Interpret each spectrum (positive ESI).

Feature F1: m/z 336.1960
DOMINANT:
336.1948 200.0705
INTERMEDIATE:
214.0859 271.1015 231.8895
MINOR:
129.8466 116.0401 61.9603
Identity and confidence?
Tentative composition C22H26NO2+. This scan alone may not settle the call. Confidence 0.88. It comes off at 6.2 min.
Chance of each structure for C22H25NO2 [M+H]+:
- CC=CC1Oc2c(-c3ccccc3)c[nH]c(=O)c2C2CC(C)CCC12 (0.27)
- CC=CC1Oc2c(-c3ccccc3)c[nH]c(=O)c2C2C(C)CCCC12 (0.13)
- C=CC=C(C=CC)C=Cc1cc2ccc(N(CC)CC)cc2oc1=O (0.06)
- none of these (0.54)
Peak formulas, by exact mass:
- 200.0705 C12H10NO2+
- 214.0859 C13H12NO2+
- 336.1948 C22H26NO2+ precursor

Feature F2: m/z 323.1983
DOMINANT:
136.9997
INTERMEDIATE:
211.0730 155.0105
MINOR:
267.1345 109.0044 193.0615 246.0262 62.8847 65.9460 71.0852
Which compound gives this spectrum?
Likely butyl 3-dibutoxyphosphorylpropanoate, CCCCOC(=O)CCP(=O)(OCCCC)OCCCC (C15H31O5P, [M+H]+). Likely class: Organic phosphonic acids and derivatives. Confidence 0.73. It comes off at 6.2 min.
Chance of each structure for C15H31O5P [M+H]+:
- butyl 3-dibutoxyphosphorylpropanoate, CCCCOC(=O)CCP(=O)(OCCCC)OCCCC (0.73)
- none of these (0.27)
Peak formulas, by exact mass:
- 109.0044 C2H6O3P+
- 136.9997 C3H6O4P+
- 155.0105 C3H8O5P+
- 211.0730 C7H16O5P+

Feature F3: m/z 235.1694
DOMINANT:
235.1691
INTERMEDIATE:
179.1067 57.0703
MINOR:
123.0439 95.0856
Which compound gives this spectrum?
Likely 3,5-Ditert-butyl-4-hydroxybenzaldehyde, CC(C)(C)c1cc(C=O)cc(C(C)(C)C)c1O (C15H22O2, [M+H]+). Confidence 0.88. It comes off at 6.3 min.
Chance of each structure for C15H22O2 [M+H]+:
- 3,5-Ditert-butyl-4-hydroxybenzaldehyde, CC(C)(C)c1cc(C=O)cc(C(C)(C)C)c1O (0.88)
- 3,5-Di-tert-butylsalicylaldehyde, CC(C)(C)c1cc(C=O)c(O)c(C(C)(C)C)c1 (0.06)
- none of these (0.06)
Peak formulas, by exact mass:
- 57.0703 C4H9+ from *C(C)(C)C
- 95.0856 C7H11+
- 123.0439 C7H7O2+
- 179.1067 C11H15O2+ from *c1cc(C=O)cc(C(C)(C)C)c1O
- 235.1691 C15H23O2+ precursor

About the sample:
Mass spectrometer: Q Exactive
Method: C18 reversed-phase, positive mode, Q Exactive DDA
Run type: pooled QC
Data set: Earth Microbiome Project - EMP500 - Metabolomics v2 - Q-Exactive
